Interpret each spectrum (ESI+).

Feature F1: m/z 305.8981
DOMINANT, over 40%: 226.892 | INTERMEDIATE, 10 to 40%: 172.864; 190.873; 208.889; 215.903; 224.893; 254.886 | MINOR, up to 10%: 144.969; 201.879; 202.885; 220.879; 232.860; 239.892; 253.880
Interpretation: Reads as inorganic or metal-containing ion. Elutes at 759 s.

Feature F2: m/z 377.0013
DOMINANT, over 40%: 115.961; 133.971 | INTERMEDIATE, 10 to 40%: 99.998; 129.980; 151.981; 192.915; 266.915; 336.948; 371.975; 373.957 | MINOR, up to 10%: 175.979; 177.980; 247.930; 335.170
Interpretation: Reads as inorganic or metal-containing ion. Elutes at 761 s.

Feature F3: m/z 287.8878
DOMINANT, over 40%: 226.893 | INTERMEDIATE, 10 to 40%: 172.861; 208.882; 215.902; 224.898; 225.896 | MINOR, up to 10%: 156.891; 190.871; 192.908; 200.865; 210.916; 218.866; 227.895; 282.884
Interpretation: Reads as inorganic or metal-containing ion. Elutes at 763 s.

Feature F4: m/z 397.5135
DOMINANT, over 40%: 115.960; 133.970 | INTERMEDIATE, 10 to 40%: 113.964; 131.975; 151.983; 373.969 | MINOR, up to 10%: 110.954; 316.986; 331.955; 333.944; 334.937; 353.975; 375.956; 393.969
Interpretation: Reads as inorganic or metal-containing ion. Elutes at 776 s.

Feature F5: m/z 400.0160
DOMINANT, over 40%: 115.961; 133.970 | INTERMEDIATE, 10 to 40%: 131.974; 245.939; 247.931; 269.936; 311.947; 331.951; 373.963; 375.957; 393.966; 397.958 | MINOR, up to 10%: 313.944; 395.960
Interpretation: Reads as inorganic or metal-containing ion. Elutes at 776 s.

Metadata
Source given for the study: Coral
Instrument: Q Exactive
Title: Coral Organelles
Tags: Coral, non-targted metabolomics
